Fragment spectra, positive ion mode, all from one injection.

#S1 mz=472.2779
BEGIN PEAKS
100.078, 5
107.050, 12
112.112, 3
136.075, 4
137.060, 31 C8H9O2+
149.062, 4
179.068, 9
205.134, 14 C12H17N2O+
206.117, 71 C12H16NO2+
207.119, 12
220.129, 8 C8H18N3O4+
235.143, 19 C13H19N2O2+
236.127, 100 C13H18NO3+
237.131, 12
250.141, 5 C9H20N3O5+
276.207, 5 C16H26N3O+
277.190, 12 C16H25N2O2+
294.213, 4
306.216, 9 C17H28N3O2+
307.203, 10
324.231, 4 C22H30NO+
472.281, 16 precursor
END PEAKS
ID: Best ion formula, uncertain: C26H38N3O5+. (p = 0.64). Eluted at 3.5 min.
Structure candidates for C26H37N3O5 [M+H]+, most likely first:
- COc1cc(CCC(=O)NCCCN(CCCCN)C(=O)CCc2ccc(O)cc2)ccc1O (in silico) 7%
- COc1cc(CCC(=O)NCCCCNCCCNC(=O)CCc2ccc(O)cc2)ccc1O (in silico) 3%
- other 90%

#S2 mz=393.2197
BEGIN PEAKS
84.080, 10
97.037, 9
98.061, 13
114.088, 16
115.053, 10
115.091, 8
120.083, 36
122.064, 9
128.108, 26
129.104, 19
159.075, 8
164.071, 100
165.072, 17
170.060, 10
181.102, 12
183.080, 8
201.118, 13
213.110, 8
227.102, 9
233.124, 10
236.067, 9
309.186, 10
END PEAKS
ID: Small ions: 84.080 C5H10N+. Formula: undetermined. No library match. Eluted at 3.3 min.

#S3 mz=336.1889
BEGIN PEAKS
105.073, 7
109.066, 5
110.074, 7
120.081, 11 C8H10N+
121.064, 7 C8H9O+
122.069, 5
123.044, 51 C7H7O2+
124.047, 7
129.072, 15
133.066, 5
137.054, 7 C3H9N2O4+
148.049, 5
149.056, 18 C4H9N2O4+
150.063, 8
155.081, 5 C7H11N2O2+
160.051, 10
161.056, 7 C5H9N2O4+
163.074, 12
175.075, 100 C11H11O2+
176.077, 11
189.092, 6 C12H13O2+
193.078, 8
END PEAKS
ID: Best ion formula, uncertain: C17H26N3O4+. A better scan would help confirm this. (p = 0.83). Eluted at 3.3 min.
Structure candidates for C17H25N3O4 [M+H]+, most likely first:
- Gly-Leu-Phe, CC(C)CC(NC(=O)CN)C(=O)NC(Cc1ccccc1)C(=O)O 15%
- Leu-Gly-Phe, CC(C)CC(N)C(=O)NCC(=O)NC(Cc1ccccc1)C(=O)O 10%
- Phe-Gly-Leu, CC(C)CC(NC(=O)CNC(=O)C(N)Cc1ccccc1)C(=O)O 4%
- other 71%

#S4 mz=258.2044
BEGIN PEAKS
81.071, 21 C6H9+
91.057, 10
93.072, 5
95.086, 7 C7H11+
103.056, 5
105.067, 7
106.066, 5 C7H8N+
107.053, 5
110.071, 6
110.099, 5
115.056, 8
119.089, 6
131.084, 5
135.119, 6
142.067, 5
147.121, 4
171.064, 5
194.157, 5
222.184, 73 C14H24NO+ loss of 2 H2O
223.187, 22
240.195, 100 C14H26NO2+ loss of H2O
241.196, 16
END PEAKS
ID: Ion C14H28NO3+, likely [M+H]+ of C14H27NO3; structure open. (p = 0.87). Eluted at 3.3 min.
Structure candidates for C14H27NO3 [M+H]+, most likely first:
- CC1NC(CCCCCCCC(=O)O)CCC1O 12%
- other 88%

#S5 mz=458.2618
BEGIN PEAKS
107.048, 11
123.045, 9
136.076, 21 C8H10NO+
149.058, 7 C9H9O2+
165.055, 7 C9H9O3+
183.113, 7 C9H15N2O2+
201.053, 7
205.132, 14 C12H17N2O+
206.116, 100 C12H16NO2+
207.121, 16
220.133, 10 C13H18NO2+
221.125, 8
222.110, 66
223.110, 9
236.127, 11 C13H18NO3+
249.123, 7 C13H17N2O3+
249.161, 6 C14H21N2O2+
276.202, 7
277.192, 11 C16H25N2O2+
293.179, 10
323.087, 11
458.262, 15 precursor
END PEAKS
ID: Ion C25H36N3O5+, likely [M+H]+ of C25H35N3O5; structure open. A better scan would help confirm this. (p = 0.91). Eluted at 3.3 min.
Structure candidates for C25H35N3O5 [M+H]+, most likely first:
- O=C(CCc1ccc(O)c(O)c1)NCCCCNCCCNC(=O)CCc1cccc(O)c1 (in silico) 14%
- O=C(CCc1ccc(O)c(O)c1)NCCCCNCCCNC(=O)CCc1ccc(O)cc1 (in silico) 3%
- other 83%

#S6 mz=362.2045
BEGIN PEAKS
84.082, 6 C5H10N+
100.077, 17
103.056, 15
104.057, 3
105.074, 5
110.075, 5
114.054, 6 C5H8NO2+
116.071, 19 C5H10NO2+
120.081, 100 C8H10N+
121.087, 7
123.048, 4
131.050, 13 C9H7O+
136.072, 4
147.118, 3
174.128, 4 C12H16N+
175.116, 3
183.104, 4
201.136, 22
202.121, 12 C13H16NO+
230.116, 6 C14H16NO2+
231.119, 3
247.142, 14 C14H19N2O2+
END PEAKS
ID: Tentatively Val-Phe-Pro, CC(C)C(N)C(=O)NC(Cc1ccccc1)C(=O)N1CCCC1C(=O)O or a related isomer (C19H27N3O4, [M+H]+). Likely class: Carboxylic acids and derivatives. (p = 0.52). Eluted at 3.3 min.
Structure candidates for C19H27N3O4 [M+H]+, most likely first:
- Val-Phe-Pro, CC(C)C(N)C(=O)NC(Cc1ccccc1)C(=O)N1CCCC1C(=O)O 7%
- Phe-Val-Pro, CC(C)C(NC(=O)C(N)Cc1ccccc1)C(=O)N1CCCC1C(=O)O 5%
- other 88%

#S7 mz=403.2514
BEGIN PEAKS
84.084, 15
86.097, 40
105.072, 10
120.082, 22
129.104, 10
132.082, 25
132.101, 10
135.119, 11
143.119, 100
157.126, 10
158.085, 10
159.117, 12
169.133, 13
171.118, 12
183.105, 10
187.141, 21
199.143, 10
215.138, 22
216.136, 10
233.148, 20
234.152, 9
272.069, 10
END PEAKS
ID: Small ions: 171.118 C13H15+, 159.117 C12H15+, 143.119 C7H15N2O+, 86.097 C5H12N+. Commonly read as 86.097 (leucine or isoleucine immonium), though other structures fit. Formula: undetermined. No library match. Eluted at 3.5 min.

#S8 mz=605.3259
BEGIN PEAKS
136.078, 11
137.059, 9 C8H9O2+
147.077, 22 C5H11N2O3+
150.089, 14
171.147, 13
187.146, 47
199.145, 20 C10H19N2O2+
206.117, 23 C12H16NO2+
213.157, 11
215.139, 22 C10H19N2O3+
228.134, 10 C10H18N3O3+
234.130, 12
244.127, 100
245.128, 16
249.118, 12 C8H17N4O5+
267.128, 12 C8H19N4O6+
286.144, 11 C17H20NO3+
364.181, 13 C13H26N5O7+
425.233, 21
520.279, 15
550.287, 34 C26H40N5O8+ loss of C3H5N
551.303, 10 C27H43N4O8+ loss of C2H2N2
END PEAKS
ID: Ion C29H45N6O8+, likely [M+H]+ of C29H44N6O8; structure open. A better scan would help confirm this. (p = 0.90). Eluted at 3.4 min.

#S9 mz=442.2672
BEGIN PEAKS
107.050, 23 C7H7O+
149.060, 6 C9H9O2+
187.144, 7 C9H19N2O2+
205.133, 16 C12H17N2O+
206.117, 100 C12H16NO2+
207.120, 12
220.132, 7 C13H18NO2+
223.143, 2
276.204, 4
277.190, 9 C16H25N2O2+
294.216, 4
442.267, 4 precursor
END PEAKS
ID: Ion C25H36N3O4+, likely [M+H]+ of C25H35N3O4; structure open. (p = 0.86). Eluted at 3.4 min.
Structure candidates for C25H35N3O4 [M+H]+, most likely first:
- NCCCCN(CCCNC(=O)CCc1ccc(O)cc1)C(=O)CCc1ccc(O)cc1 (in silico) 11%
- O=C(CCc1ccc(O)cc1)NCCCCNCCCNC(=O)CCc1ccc(O)cc1 (in silico) 5%
- other 84%

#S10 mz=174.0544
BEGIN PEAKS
77.040, 4
91.052, 8
92.058, 7
101.041, 12
102.033, 4 C7H4N+ loss of C3H4O2
104.052, 22
105.046, 4
117.059, 14
118.065, 10 C8H8N+ loss of C2O2
128.049, 100 C9H6N+ loss of CH2O2
129.049, 29
130.039, 4
130.067, 6
131.038, 3
132.044, 50 C8H6NO+ loss of C2H2O
145.103, 4
146.061, 60 C9H8NO+ loss of CO
147.064, 10
END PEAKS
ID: Tentatively (2-oxo-2,3-dihydro-1H-indol-3-yl)acetic acid, O=C(O)CC1C(O)=Nc2ccccc21 or a related isomer (C10H9NO3, [M+H-H2O]+). Another ion of the same compound would help confirm this. (p = 0.53). Eluted at 3.2 min.

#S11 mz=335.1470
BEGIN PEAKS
81.069, 5 C6H9+
105.071, 13 C8H9+
110.070, 6
115.089, 6
117.071, 6
120.084, 14
123.044, 43 C7H7O2+
128.063, 5
129.072, 8
130.065, 7
132.081, 10
135.081, 11 C9H11O+
137.059, 5 C8H9O2+
145.063, 6
149.061, 22 C9H9O2+
152.108, 5
160.052, 19
161.057, 20
163.075, 11 C10H11O2+
173.058, 9
175.074, 100 C11H11O2+
176.082, 15
END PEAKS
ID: Best ion formula, uncertain: C18H23O6+. (p = 0.54). Eluted at 3.3 min.

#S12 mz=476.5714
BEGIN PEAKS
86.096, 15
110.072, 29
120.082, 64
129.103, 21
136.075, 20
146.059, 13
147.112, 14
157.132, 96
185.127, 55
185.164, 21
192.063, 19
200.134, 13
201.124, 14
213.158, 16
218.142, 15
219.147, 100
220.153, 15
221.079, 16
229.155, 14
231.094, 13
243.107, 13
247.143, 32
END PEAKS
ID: Small ions: 147.112 C6H15N2O2+, 129.103 C6H13N2O+, 86.096 C5H12N+. Formula: undetermined. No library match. Eluted at 3.2 min.

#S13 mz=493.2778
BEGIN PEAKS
86.096, 6 C5H12N+
100.078, 8
110.073, 11
119.050, 16
120.059, 14
120.080, 6 C8H10N+
129.137, 10 C7H17N2+
136.076, 10 C8H10NO+
155.118, 38 C8H15N2O+
156.120, 6
169.133, 9 C9H17N2O+
178.087, 7 C10H12NO2+
212.176, 11 C11H22N3O+
229.199, 27
251.068, 30
253.085, 8 C16H13O3+
265.085, 100 C17H13O3+
266.087, 23
269.076, 6
322.139, 6
464.253, 15 C27H34N3O4+ loss of CH3N
493.278, 56 precursor
END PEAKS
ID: Tentatively O=C1CC2NCCCNCCCCN(CCCN1)C(=O)C1c3c(cccc32)OC1c1ccc(O)cc1 or a related isomer (C28H36N4O4, [M+H]+). (p = 0.51). Eluted at 3.3 min.
Structure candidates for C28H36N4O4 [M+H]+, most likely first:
- O=C1C2c3cc(ccc3OC2c2ccc(O)cc2)C2CC(O)=NCCCN1CCCCNCCCN2 27%
- O=C1CC2NCCCNCCCCN(CCCN1)C(=O)C=Cc1ccc(O)c(c1)Oc1ccc2cc1 15%
- O=C1CC2NCCCNCCCCN(CCCN1)C(=O)C1c3c(cccc32)OC1c1ccc(O)cc1 14%
- other 44%

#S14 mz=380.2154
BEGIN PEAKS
84.082, 5
86.098, 34
101.073, 27
103.056, 7
110.075, 7
120.081, 20 C8H10N+
121.101, 4
124.113, 9 C8H14N+
126.128, 6 C8H16N+
128.108, 4
132.079, 8
142.122, 48 C8H16NO+
143.118, 15 C7H15N2O+
150.056, 4
169.130, 5
170.060, 5 C11H8NO+
187.143, 100 C9H19N2O2+
188.145, 16
269.150, 4 C13H21N2O4+
296.171, 4
311.135, 4
339.214, 8
END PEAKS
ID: Ion C19H30N3O5+, likely [M+H]+ of C19H29N3O5; structure open. (p = 0.87). Eluted at 3.5 min.
Structure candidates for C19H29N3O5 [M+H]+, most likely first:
- Thr-Leu-Phe, CC(C)CC(NC(=O)C(N)C(C)O)C(=O)NC(Cc1ccccc1)C(=O)O 12%
- Thr-Ile-Phe, CCC(C)C(NC(=O)C(N)C(C)O)C(=O)NC(Cc1ccccc1)C(=O)O 11%
- other 77%

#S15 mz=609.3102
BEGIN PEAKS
86.099, 11
97.029, 13 C5H5O2+
110.073, 19
116.069, 21
120.082, 21
170.081, 17 C8H12NO3+
187.142, 23 C9H19N2O2+
211.141, 12 C6H19N4O4+
215.137, 14
235.117, 16
237.126, 20
249.124, 31 C13H17N2O3+
263.138, 82 C14H19N2O3+
264.142, 14
265.153, 100 C14H21N2O3+
266.152, 33
281.153, 12 C19H21O2+
283.164, 46 C14H23N2O4+
293.148, 75 C15H21N2O4+
301.175, 16 C14H25N2O5+
311.160, 35 C15H23N2O5+
440.220, 11 C17H34N3O10+
END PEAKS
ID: Best ion formula, uncertain: C29H45N4O10+. (p = 0.52). Eluted at 3.5 min.

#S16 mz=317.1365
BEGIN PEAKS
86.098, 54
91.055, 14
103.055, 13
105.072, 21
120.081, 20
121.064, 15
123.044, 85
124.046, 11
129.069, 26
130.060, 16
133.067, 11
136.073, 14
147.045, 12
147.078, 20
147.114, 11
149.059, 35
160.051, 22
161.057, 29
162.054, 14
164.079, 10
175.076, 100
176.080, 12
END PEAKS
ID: Small ions: 129.069 C10H9+, 120.081 C8H10N+, 103.055 C8H7+, 91.055 C7H7+. Commonly read as 120.081 (phenylalanine immonium), though other structures fit. Formula: undetermined. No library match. Eluted at 3.3 min.

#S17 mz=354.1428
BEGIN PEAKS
94.067, 16
110.071, 27 C5H8N3+
120.085, 16
122.061, 29 C7H8NO+
123.048, 15
130.065, 100 C9H8N+
131.067, 15
134.059, 69 C8H8NO+
136.076, 21 C8H10NO+
149.059, 14 C9H9O2+
150.055, 70 C8H8NO2+
152.069, 63
159.091, 20 C10H11N2+
162.080, 19
163.084, 40
175.072, 19 C6H11N2O4+
249.102, 35 C16H13N2O+
263.118, 23 C17H15N2O+ loss of C2H5NO3
275.116, 18 C18H15N2O+ loss of CH5NO3
276.122, 16 C15H18NO4+ loss of C4H2N2
279.111, 25 C17H15N2O2+ loss of C2H5NO2
293.129, 13 C18H17N2O2+ loss of CH3NO2
END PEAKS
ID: Ion C19H20N3O4+, likely [M+H]+ of C19H19N3O4; structure open. (p = 0.71). Eluted at 3.3 min.

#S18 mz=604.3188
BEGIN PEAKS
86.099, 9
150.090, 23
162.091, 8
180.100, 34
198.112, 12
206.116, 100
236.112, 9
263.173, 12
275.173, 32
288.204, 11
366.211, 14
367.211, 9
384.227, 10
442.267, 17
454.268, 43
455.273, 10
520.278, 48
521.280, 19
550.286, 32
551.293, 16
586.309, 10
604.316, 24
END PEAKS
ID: Precursor loses H2O to 586.309, 3 H2O to 550.286, C6H10O5 to 442.267. Candidate ion formulas, none certain: C31H46N3O9+ 0.14. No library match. Eluted at 3.4 min.

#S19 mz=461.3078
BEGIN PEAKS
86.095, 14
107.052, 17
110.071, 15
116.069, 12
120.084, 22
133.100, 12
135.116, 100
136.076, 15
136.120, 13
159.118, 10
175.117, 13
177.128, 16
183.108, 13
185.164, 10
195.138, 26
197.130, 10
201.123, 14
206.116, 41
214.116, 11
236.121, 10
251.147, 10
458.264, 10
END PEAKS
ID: Small ions: 136.076 C8H10NO+, 135.116 C10H15+. Commonly read as 136.076 (tyrosine immonium), though other structures fit. Formula: undetermined. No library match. Eluted at 3.4 min.

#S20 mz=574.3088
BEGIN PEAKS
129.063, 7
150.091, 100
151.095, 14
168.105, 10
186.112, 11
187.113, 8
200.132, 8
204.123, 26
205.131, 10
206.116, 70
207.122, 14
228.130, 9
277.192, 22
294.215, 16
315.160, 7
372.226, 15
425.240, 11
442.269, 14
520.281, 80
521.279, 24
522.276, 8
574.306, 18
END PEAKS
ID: Precursor loses 3 H2O to 520.281, C5H8O4 to 442.269. Formula: undetermined. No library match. Eluted at 3.4 min.

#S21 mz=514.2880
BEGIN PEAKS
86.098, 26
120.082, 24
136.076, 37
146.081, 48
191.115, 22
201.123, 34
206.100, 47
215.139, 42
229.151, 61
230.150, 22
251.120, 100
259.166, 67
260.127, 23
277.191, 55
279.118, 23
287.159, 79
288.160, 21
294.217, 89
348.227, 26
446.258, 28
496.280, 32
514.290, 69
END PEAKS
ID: Precursor loses H2O to 496.280. Small ions: 146.081 C6H12NO3+. Formula: undetermined. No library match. Eluted at 3.5 min.

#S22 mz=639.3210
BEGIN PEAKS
116.071, 29 C5H10NO2+
120.080, 17 C8H10N+
187.144, 13 C9H19N2O2+
200.091, 13 C9H14NO4+
218.102, 22 C9H16NO5+
236.112, 19 C9H18NO6+
251.139, 17 C13H19N2O3+
263.137, 100 C14H19N2O3+
264.139, 12
265.153, 32 C14H21N2O3+
269.147, 16
279.133, 24 C14H19N2O4+
293.147, 22
295.164, 47 C15H23N2O4+
297.143, 14 C14H21N2O5+
313.174, 53 C15H25N2O5+
323.158, 36 C16H23N2O5+
331.185, 42 C15H27N2O6+
341.171, 31 C16H25N2O6+
349.197, 10
359.180, 16 C16H27N2O7+
440.215, 13
END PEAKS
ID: Best ion formula, uncertain: C30H47N4O11+. (p = 0.64). Eluted at 3.6 min.
Structure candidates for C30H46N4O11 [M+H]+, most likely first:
- CC(C)CC(NC(=O)C(NCC(=O)C(O)C(O)C(O)CO)C(C)O)C(=O)NC(Cc1ccccc1)C(=O)N1CCCC1C(=O)O (in silico) 14%
- other 86%

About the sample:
Source: Mus musculus
MS platform: maXis 4G
Study design: Mice were gavaged with vehicle or bile acids (glycocholic, taurocholic, a mix of novel phenylalanocholic, leucocholic and tyrosocholic acids, and PLT). Feces, blood and gut and liver tissues were sampled to follow bile acid metabolism and distribution.
Material: feces
Treatment: vehicle
Extract: methanol-water (7:3)
Study: Bile acids gavage experiment
Accession: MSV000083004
